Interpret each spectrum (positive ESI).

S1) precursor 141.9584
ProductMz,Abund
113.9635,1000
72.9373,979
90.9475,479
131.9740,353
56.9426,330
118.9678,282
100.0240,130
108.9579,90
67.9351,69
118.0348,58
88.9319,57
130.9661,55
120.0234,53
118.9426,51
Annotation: Reads as inorganic or metal-containing ion. Retention time: 0.2 min.

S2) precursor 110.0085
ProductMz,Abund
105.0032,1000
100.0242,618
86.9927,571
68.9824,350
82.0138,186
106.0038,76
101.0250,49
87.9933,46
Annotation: Likely magnesium adduct ion: MgC3H4NO2+. Retention time: 0.2 min.

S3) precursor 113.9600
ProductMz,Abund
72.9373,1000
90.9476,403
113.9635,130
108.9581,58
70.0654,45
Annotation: Reads as inorganic or metal-containing ion. Retention time: 0.2 min.

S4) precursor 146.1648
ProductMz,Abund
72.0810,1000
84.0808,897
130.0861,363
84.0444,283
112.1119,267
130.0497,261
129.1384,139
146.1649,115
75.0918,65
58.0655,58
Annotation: Best structure, with high confidence: spermidine, NCCCCNCCCN (C7H19N3, [M+H]+). Much of the strong signal is not assigned to this ion. Retention time: 0.2 min.

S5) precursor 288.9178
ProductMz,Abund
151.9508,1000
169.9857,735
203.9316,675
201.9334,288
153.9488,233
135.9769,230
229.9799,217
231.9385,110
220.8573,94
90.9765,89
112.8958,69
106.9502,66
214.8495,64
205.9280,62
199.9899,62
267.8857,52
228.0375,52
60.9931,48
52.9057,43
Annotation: Reads as inorganic or metal-containing ion. Retention time: 0.2 min.

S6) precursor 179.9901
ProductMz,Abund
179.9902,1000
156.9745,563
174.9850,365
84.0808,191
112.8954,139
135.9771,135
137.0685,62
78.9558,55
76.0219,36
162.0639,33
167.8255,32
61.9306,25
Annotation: Reads as inorganic or metal-containing ion. Retention time: 0.2 min.

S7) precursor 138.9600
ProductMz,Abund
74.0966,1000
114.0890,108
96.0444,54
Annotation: Unassigned. Retention time: 0.2 min.

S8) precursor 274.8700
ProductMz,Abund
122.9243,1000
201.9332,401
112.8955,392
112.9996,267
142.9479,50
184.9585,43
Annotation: Reads as inorganic or metal-containing ion. Retention time: 0.2 min.

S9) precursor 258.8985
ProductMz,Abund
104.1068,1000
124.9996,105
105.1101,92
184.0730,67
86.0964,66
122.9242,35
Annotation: Unassigned. Retention time: 0.2 min.

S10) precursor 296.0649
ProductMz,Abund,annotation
104.1069,1000,C5H14NO+ choline
236.9922,266,C5H11KO6P+ (piece *CCOP(=O)([O-])OCC(O)CO)
296.0652,257,C8H20KNO6P+ (precursor)
86.0964,154,C5H12N+
102.0548,34,
105.1102,31,
Annotation: [M+K]+ of C8H20NO6P, probably Glycero-3-phosphocholine, C[N+](C)(C)CCOP(=O)([O-])OCC(O)CO. Likely class: Glycerophospholipids. Retention time: 0.3 min.
Candidates for C8H20NO6P [M+K]+, with the chance of each: Glycero-3-phosphocholine, C[N+](C)(C)CCOP(=O)([O-])OCC(O)CO: 87%; none of these: 13%

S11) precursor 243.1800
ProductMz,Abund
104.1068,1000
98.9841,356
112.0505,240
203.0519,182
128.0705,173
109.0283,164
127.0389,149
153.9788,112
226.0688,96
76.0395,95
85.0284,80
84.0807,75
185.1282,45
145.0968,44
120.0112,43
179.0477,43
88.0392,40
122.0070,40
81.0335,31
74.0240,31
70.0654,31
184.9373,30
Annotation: By mass alone: 128.0705 C6H10NO2+, 112.0505 C4H6N3O+, 104.1068 C5H14NO+, 84.0807 C5H10N+, 76.0395 C2H6NO2+. Often a marker: 104.1068 (choline); isomers are possible. Retention time: 0.3 min.

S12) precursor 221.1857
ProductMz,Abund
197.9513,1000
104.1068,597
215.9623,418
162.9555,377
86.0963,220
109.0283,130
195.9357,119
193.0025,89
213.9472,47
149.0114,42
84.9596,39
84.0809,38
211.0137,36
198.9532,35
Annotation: By mass alone: 104.1068 C5H14NO+, 86.0963 C5H12N+. Often a marker: 104.1068 (choline), 86.0963 (leucine or isoleucine immonium); isomers are possible. Retention time: 0.3 min.

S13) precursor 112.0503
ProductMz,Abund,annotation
112.0503,1000,C4H6N3O+ (precursor)
70.0289,154,C3H4NO+ loss of CH2N2
95.0239,111,C4H3N2O+ loss of NH3
96.0078,87,
69.0449,38,C3H5N2+ loss of HNCO
70.9420,21,
70.0653,17,
84.0807,15,
94.0398,14,C4H4N3+ loss of H2O
56.9651,11,
71.9295,9,
68.9973,9,
88.9522,7,
Annotation: [M+H]+ of C4H5N3O, probably Cytosine, N=c1ccnc(O)[nH]1. Retention time: 0.3 min.
Candidates for C4H5N3O [M+H]+, with the chance of each: Cytosine, N=c1ccnc(O)[nH]1: 73%; Isocytosine, Nc1nc(=O)cc[nH]1: 4%; none of these: 23%

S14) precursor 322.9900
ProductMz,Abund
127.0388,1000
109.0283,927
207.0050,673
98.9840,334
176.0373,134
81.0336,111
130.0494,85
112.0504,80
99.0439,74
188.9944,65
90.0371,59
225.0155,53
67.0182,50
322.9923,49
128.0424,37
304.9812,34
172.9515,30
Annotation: By mass alone: 112.0504 C4H6N3O+, 109.0283 C6H5O2+, 99.0439 C5H7O2+, 81.0336 C5H5O+. Candidate ion formulas, none certain: C10H8KN2O8+, score 0.18. Retention time: 0.3 min.

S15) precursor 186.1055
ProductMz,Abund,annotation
186.1055,1000,C8H16N3S+ (precursor)
127.0322,617,C5H7N2S+ loss of C3H9N
98.9840,232,
60.0811,218,C3H10N+ loss of C5H6N2S
140.9942,154,
158.0119,44,
140.0014,39,
138.0545,37,
172.9516,32,
Annotation: Ion C8H16N3S+, likely [M+H]+ of C8H15N3S; structure open. A better scan would help confirm this. Retention time: 0.3 min.

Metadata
Source: Mus musculus
Acquired on: Q Exactive
Preparation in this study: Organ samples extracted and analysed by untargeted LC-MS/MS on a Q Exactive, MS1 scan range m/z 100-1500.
Run details: sex: female; material: blood
Project: ABX 3D Mouse Plates 22-28
MassIVE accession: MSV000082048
